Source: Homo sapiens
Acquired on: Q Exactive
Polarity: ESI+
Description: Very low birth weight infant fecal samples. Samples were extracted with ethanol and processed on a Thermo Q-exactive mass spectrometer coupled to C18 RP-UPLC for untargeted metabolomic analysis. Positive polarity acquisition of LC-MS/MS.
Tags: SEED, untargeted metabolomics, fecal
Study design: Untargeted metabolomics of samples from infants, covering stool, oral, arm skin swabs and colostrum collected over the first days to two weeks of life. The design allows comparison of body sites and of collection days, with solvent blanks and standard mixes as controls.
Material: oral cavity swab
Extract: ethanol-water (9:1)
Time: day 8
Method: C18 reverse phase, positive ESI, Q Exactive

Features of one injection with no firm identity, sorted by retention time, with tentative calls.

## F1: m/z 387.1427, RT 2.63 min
strong (>30%): 99.0440 [C5H7O2+] 337.1065 [C20H17O5+ (loss of CH6O2)] 167.0703 [C9H11O3+] 125.0961 305.0802 [C19H13O4+ (loss of C2H10O3)] 211.1328 153.0910 [C9H13O2+] 111.0804 [C7H11O+] 183.1016 [C10H15O3+] 319.0962 [C20H15O4+ (loss of CH8O3)] 107.0855 [C8H11+] 123.0804 109.0647 [C7H9O+] 195.0651 [C10H11O4+ (loss of C11H12O3)] 351.1228 [C21H19O5+ (loss of 2 H2O)] 165.0910 [C10H13O2+] 211.0757 [C14H11O2+ (loss of C7H12O5)] 59.0496 [C3H7O+]
Interpretation: Best ion formula, uncertain: C21H23O7+. (p = 0.56)

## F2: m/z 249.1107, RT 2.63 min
strong (>30%): 249.1101 [precursor]
medium (5-30%): 121.1011 105.0335 [C7H5O+ (loss of C5H13NaO3)] 109.0647 [C7H9O+ (loss of C5H9NaO3)] 95.0854 [C7H11+ (loss of C5H7NaO4)] 107.0855 [C8H11+ (loss of C4H7NaO4)] 99.0441 [C5H7O2+ (loss of C7H11NaO2)] 231.1379 131.0856 [C10H11+ (loss of C2H7NaO4)] 81.0700 [C6H9+ (loss of C6H9NaO4)] 145.1012 [C11H13+ (loss of CH5NaO4)] 93.0699 [C7H9+ (loss of C5H9NaO4)] 119.0856 [C9H11+ (loss of C3H7NaO4)] 135.0803 [C9H11O+ (loss of C3H7NaO3)] 189.1272 123.0804 159.0807 [C11H11O+ (loss of CH7NaO3)] 121.0648 [C8H9O+ (loss of C4H9NaO3)]
Interpretation: Ion C12H18NaO4+, likely [M+Na]+ of C12H18O4; structure open. Another ion of the same compound would help confirm this. (p = 0.78)

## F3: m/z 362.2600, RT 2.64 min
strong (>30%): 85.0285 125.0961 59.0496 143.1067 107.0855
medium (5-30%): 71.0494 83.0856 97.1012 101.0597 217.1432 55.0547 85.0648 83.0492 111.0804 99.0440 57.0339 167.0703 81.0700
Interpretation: Fragments with one fitting formula: 107.0855 C8H11+, 97.1012 C7H13+, 85.0285 C4H5O2+, 83.0856 C6H11+, 81.0700 C6H9+, 59.0496 C3H7O+, 57.0339 C3H5O+, 55.0547 C4H7+. No formula scored well. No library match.

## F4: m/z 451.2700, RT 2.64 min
strong (>30%): 451.2661 [precursor] 105.0335 [C7H5O+]
medium (5-30%): 335.1830 [C19H27O5+ (loss of C6H12O2)] 299.0905 99.0441 [C5H7O2+] 335.1456 125.0961 123.0805 123.0440 [C7H7O2+] 161.0599 [C10H9O2+] 127.0390 [C6H7O3+] 95.0491 [C6H7O+] 85.0285 [C4H5O2+] 153.0911 [C9H13O2+] 95.0855 [C7H11+] 59.0495 [C3H7O+] 81.0700 [C6H9+] 109.0648 [C7H9O+]
Interpretation: Best ion formula, uncertain: C25H39O7+. This scan alone may not settle the call. (p = 0.73)

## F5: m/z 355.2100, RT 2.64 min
strong (>30%): 99.0440 [C5H7O2+] 123.0804 107.0855 [C8H11+] 125.0960 153.0909 [C9H13O2+] 183.1016 [C10H15O3+ (loss of C9H16O3)] 95.0855 [C7H11+] 95.0491 [C6H7O+] 93.0699 [C7H9+] 109.0648 [C7H9O+] 111.0804 [C7H11O+] 211.0757 165.0910 [C10H13O2+ (loss of C9H18O4)]
medium (5-30%): 71.0494 [C4H7O+] 277.1203 81.0700 [C6H9+] 125.0598 [C7H9O2+] 355.2091 [precursor]
Interpretation: Best ion formula, uncertain: C19H31O6+. This scan alone may not settle the call. (p = 0.63)

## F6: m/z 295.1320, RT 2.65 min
strong (>30%): 277.1219 [C19H17O2+ (loss of H2O)] 211.0754 [C14H11O2+ (loss of C5H8O)] 237.0910 [C16H13O2+ (loss of C3H6O)] 253.0855 [C16H13O3+ (loss of C3H6)]
medium (5-30%): 278.1252 259.1115 [C19H15O+ (loss of 2 H2O)] 212.0788 295.1310 [precursor] 249.0906 [C17H13O2+ (loss of C2H6O)] 199.0753 [C13H11O2+ (loss of C6H8O)] 238.0943 253.1217 [C17H17O2+ (loss of C2H2O)] 241.0854 [C15H13O3+ (loss of C4H6)] 219.0804 [C16H11O+ (loss of C3H8O2)] 254.0890 262.0983 231.1168 [C18H15+ (loss of CH2O2 + H2O)]
weak (<5%): 249.1272 [C18H17O+ (loss of CH2O2)]
Interpretation: Ion C19H19O3+, likely [M+H]+ of C19H18O3; structure open. (p = 0.90).
Ranked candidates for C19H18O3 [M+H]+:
- O=C1C=CCCc2ccc(O)c(c2)-c2cc(ccc2O)CC1, p=0.08
- O=C1C=CCCCc2ccc(O)c(c2)-c2cc(ccc2O)C1, p=0.07
- O=C1C=CCc2ccc(O)c(c2)-c2cc(ccc2O)CCC1, p=0.04
- not listed, p=0.81

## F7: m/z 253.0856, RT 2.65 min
strong (>30%): 211.0755 [C14H11O2+ (loss of C2H2O)] 253.0859 [precursor]
medium (5-30%): 212.0788 183.0805 [C13H11O+ (loss of C3H2O2)] 225.0912 [C15H13O2+ (loss of CO)]
weak (<5%): 107.0856
Interpretation: Ion C16H13O3+, likely [M+H]+ of C16H12O3; structure open. (p = 0.77)

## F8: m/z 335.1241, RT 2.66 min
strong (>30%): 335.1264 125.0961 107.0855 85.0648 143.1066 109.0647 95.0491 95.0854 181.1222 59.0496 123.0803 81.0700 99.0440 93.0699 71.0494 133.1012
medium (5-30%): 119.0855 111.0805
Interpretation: Fragments with one fitting formula: 133.1012 C10H13+, 119.0855 C9H11+, 107.0855 C8H11+, 95.0854 C7H11+, 93.0699 C7H9+, 81.0700 C6H9+, 59.0496 C3H7O+. Formula candidates: C14H24O7P+ (100% of fragment height); C16H19N2O6+ (100% of fragment height). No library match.

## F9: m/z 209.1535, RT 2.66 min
strong (>30%): 149.0598 151.1117 [C10H15O+ (loss of C3H6O)] 121.0648 [C8H9O+ (loss of C5H12O)] 133.1011 [C10H13+ (loss of C3H8O2)] 93.0699 [C7H9+ (loss of C6H12O2)] 106.0413 71.0494 [C4H7O+ (loss of C9H14O)] 123.0804 99.0440 [C5H7O2+ (loss of C8H14)] 107.0855 [C8H11+ (loss of C5H10O2)] 177.0546 153.0910 [C9H13O2+ (loss of C4H8)] 119.0855 [C9H11+ (loss of C4H10O2)] 121.1011 95.0855 [C7H11+ (loss of C6H10O2)] 85.0648 [C5H9O+ (loss of C8H12O)] 163.1117 [C11H15O+ (loss of C2H6O)]
medium (5-30%): 209.1535 [precursor]
Interpretation: Ion C13H21O2+, likely [M+H]+ of C13H20O2; structure open. (p = 0.91)

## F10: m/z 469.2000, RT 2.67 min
strong (>30%): 469.2037 [precursor]
medium (5-30%): 225.0730 [C9H14NaO5+] 99.0440 [C5H7O2+] 125.0961 109.0648 [C7H9O+] 123.0804 104.1070 107.0855 [C8H11+] 95.0491 [C6H7O+] 95.0855 [C7H11+] 93.0699 [C7H9+] 183.1017 [C10H15O3+] 133.1012 [C10H13+] 135.0802 [C9H11O+] 149.0962 [C10H13O+] 111.0806 [C7H11O+] 127.0752 [C7H11O2+] 165.0912 [C10H13O2+]
Interpretation: Best ion formula, uncertain: C21H34NaO10+. This scan alone may not settle the call. (p = 0.67)

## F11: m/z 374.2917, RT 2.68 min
strong (>30%): 211.1692 [C13H23O2+ (loss of C7H17NO3)] 311.2208 [C18H31O4+ (loss of C2H9NO)] 193.1586 [C13H21O+ (loss of C7H19NO4)] 293.2103 [C18H29O3+ (loss of C2H11NO2)] 107.0855 [C8H11+] 127.1117 [C8H15O+] 155.1066 [C9H15O2+] 175.1481 [C13H19+ (loss of C7H21NO5)]
medium (5-30%): 99.0440 [C5H7O2+] 125.0961 105.0699 [C8H9+] 123.0804 59.0496 [C3H7O+] 71.0494 [C4H7O+] 312.2242 109.1011 [C8H13+] 275.2000 [C18H27O2+ (loss of C2H13NO3)] 85.0649 [C5H9O+]
Interpretation: Best ion formula, uncertain: C20H40NO5+. This scan alone may not settle the call. (p = 0.74)

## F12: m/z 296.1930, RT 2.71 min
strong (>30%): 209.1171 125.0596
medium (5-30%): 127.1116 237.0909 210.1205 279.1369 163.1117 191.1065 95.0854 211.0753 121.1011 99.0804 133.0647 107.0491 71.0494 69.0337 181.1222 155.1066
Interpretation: Fragments with one fitting formula: 95.0854 C7H11+. No formula scored well. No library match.

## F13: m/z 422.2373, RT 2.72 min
strong (>30%): 227.1278 [C12H19O4+ (loss of C7H17NO5)] 387.2014 [C19H31O8+ (loss of H2O + NH3)] 213.1121 [C11H17O4+] 125.0961 143.0703 [C7H11O3+] 245.1381 [C12H21O5+ (loss of C7H15NO4)] 83.0856 [C6H11+] 217.1071 [C10H17O5+] 189.1121 [C9H17O4+] 175.0966 [C8H15O4+] 231.1224 [C11H19O5+ (loss of C8H17NO4)] 199.0964 [C10H15O4+]
medium (5-30%): 111.0804 [C7H11O+] 97.1012 [C7H13+] 388.2045 69.0701 [C5H9+] 123.0416 157.0860 [C8H13O3+]
Interpretation: Best ion formula, uncertain: C19H36NO9+.

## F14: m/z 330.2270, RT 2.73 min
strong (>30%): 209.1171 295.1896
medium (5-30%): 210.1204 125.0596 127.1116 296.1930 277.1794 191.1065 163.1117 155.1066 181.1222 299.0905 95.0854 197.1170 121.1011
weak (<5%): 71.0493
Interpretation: Ion C17H32NO5+, likely [M+NH4]+ of C17H28O5; structure open. Some main peaks are unassigned, so the spectrum may be mixed.

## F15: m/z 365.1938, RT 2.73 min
strong (>30%): 365.1930 [precursor]
medium (5-30%): 259.1325 [C16H19O3+ (loss of C4H10O3)] 99.0440 [C5H7O2+] 195.0996 109.0648 [C7H9O+] 347.1844 [C20H27O5+ (loss of H2O)] 123.0804 165.0911 [C10H13O2+] 95.0855 [C7H11+] 95.0490 [C6H7O+] 107.0855 [C8H11+] 93.0699 [C7H9+] 183.1017 [C10H15O3+ (loss of C10H14O3)] 125.0960 83.0492 [C5H7O+] 135.0805 [C9H11O+] 123.0420 151.0755 [C9H11O2+]
Interpretation: Ion formula C20H29O6+; adduct and structure open. This scan alone may not settle the call. (p = 0.97)

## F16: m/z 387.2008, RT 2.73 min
strong (>30%): 143.0703 [C7H11O3+] 125.0960 97.1012 [C7H13+] 69.0701 [C5H9+] 189.1120 [C9H17O4+ (loss of C10H14O4)] 387.2023 [precursor] 83.0856 [C6H11+] 227.1278 [C12H19O4+ (loss of C7H12O4)]
medium (5-30%): 97.0648 [C6H9O+] 125.0597 [C7H9O2+] 107.0855 [C8H11+] 161.0809 [C7H13O4+] 79.0544 [C6H7+] 111.0804 [C7H11O+] 55.0547 [C4H7+] 199.0963 [C10H15O4+ (loss of C9H16O4)] 99.0440 [C5H7O2+] 175.0968 [C8H15O4+]
Interpretation: Ion C19H31O8+, likely [M+H]+ of C19H30O8; structure open. (p = 0.79)

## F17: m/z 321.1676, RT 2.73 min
strong (>30%): 321.1674 [precursor]
medium (5-30%): 109.0648 [C7H9O+] 99.0440 [C5H7O2+] 107.0856 [C8H11+] 95.0491 [C6H7O+] 123.0805 95.0855 [C7H11+]
weak (<5%): 303.1588 [C18H23O4+ (loss of H2O)] 93.0699 [C7H9+] 81.0700 [C6H9+] 204.0711 135.0804 [C9H11O+ (loss of C9H14O4)] 149.0963 [C10H13O+ (loss of C8H12O4)] 71.0495 [C4H7O+] 125.0961 83.0493 [C5H7O+] 153.0911 [C9H13O2+ (loss of C9H12O3)] 145.1015 [C11H13+ (loss of C7H12O5)]
Interpretation: Best ion formula, uncertain: C18H25O5+. This scan alone may not settle the call. (p = 0.70)

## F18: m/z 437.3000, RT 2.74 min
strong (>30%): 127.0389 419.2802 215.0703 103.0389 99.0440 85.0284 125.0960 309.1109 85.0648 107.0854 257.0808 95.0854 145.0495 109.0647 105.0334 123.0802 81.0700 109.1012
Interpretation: Fragments with one fitting formula: 109.1012 C8H13+, 107.0854 C8H11+, 103.0389 C4H7O3+, 95.0854 C7H11+, 85.0284 C4H5O2+, 81.0700 C6H9+. No formula scored well. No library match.

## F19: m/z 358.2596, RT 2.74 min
strong (>30%): 209.1173 295.1898 [C17H27O4+ (loss of C2H9NO)] 127.1117 [C8H15O+] 155.1067 [C9H15O2+] 125.0961 99.0440 [C5H7O2+] 107.0855 [C8H11+]
medium (5-30%): 95.0855 [C7H11+] 71.0494 [C4H7O+] 81.0700 [C6H9+] 123.0804 59.0496 [C3H7O+] 109.0648 [C7H9O+] 153.0910 [C9H13O2+] 135.0804 [C9H11O+] 227.0703 95.0491 [C6H7O+] 109.1012 [C8H13+]
Interpretation: Best ion formula, uncertain: C19H36NO5+. (p = 0.64)

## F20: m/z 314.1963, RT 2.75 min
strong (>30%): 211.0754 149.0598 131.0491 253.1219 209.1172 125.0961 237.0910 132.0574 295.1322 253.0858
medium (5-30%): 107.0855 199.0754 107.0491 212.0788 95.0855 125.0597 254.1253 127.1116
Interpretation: Fragments with one fitting formula: 107.0855 C8H11+, 95.0855 C7H11+. No formula scored well. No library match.

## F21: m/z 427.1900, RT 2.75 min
strong (>30%): 427.1941 [precursor] 59.0496 [C3H7O+] 99.0440 [C5H7O2+]
medium (5-30%): 125.0961 107.0855 [C8H11+] 109.0647 [C7H9O+] 123.0804 71.0494 [C4H7O+] 83.0492 [C5H7O+] 95.0491 [C6H7O+] 127.0753 [C7H11O2+] 93.0699 [C7H9+] 95.0855 [C7H11+] 183.1016 [C10H15O3+] 165.0909 [C10H13O2+] 143.1067 [C8H15O2+] 81.0700 [C6H9+] 111.0804 [C7H11O+]
Interpretation: Best ion formula, uncertain: C19H32NaO9+.

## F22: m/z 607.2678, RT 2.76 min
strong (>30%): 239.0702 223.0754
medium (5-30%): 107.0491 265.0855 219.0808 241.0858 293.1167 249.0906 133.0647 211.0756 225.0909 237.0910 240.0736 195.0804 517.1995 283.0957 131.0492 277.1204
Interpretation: Formula candidates: C38H39O7+ (96% of fragment height); C26H43N2O14+ (100% of fragment height). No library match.

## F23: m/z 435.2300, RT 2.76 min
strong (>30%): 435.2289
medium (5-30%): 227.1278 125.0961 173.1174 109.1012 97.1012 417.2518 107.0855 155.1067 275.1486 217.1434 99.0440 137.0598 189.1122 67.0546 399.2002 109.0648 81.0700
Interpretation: Fragments with one fitting formula: 109.1012 C8H13+, 107.0855 C8H11+, 97.1012 C7H13+, 81.0700 C6H9+, 67.0546 C5H7+. Formula candidates: C23H35N2O4S+ (91% of fragment height). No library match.

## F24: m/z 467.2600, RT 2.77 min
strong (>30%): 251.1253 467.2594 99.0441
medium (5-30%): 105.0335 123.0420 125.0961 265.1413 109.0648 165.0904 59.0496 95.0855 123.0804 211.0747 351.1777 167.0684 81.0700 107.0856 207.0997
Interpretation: Fragments with one fitting formula: 107.0856 C8H11+, 95.0855 C7H11+, 81.0700 C6H9+, 59.0496 C3H7O+. No formula scored well. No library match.

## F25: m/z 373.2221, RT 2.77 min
strong (>30%): 83.0856 [C6H11+] 125.0961 97.1012 [C7H13+] 111.0804 [C7H11O+] 55.0547 [C4H7+] 189.1122 [C9H17O4+ (loss of C10H16O3)]
medium (5-30%): 245.1380 [C12H21O5+ (loss of C7H12O2)] 175.0965 [C8H15O4+ (loss of C11H18O3)] 373.2236 [precursor] 107.0855 [C8H11+] 129.0909 [C7H13O2+] 93.0699 [C7H9+] 69.0702 [C5H9+] 157.0860 [C8H13O3+] 67.0545 [C5H7+] 79.0544 [C6H7+] 99.0440 [C5H7O2+] 311.2207 [C18H31O4+ (loss of CH2O3)]
Interpretation: Ion C19H33O7+, likely [M+H]+ of C19H32O7; structure open. (p = 0.71)
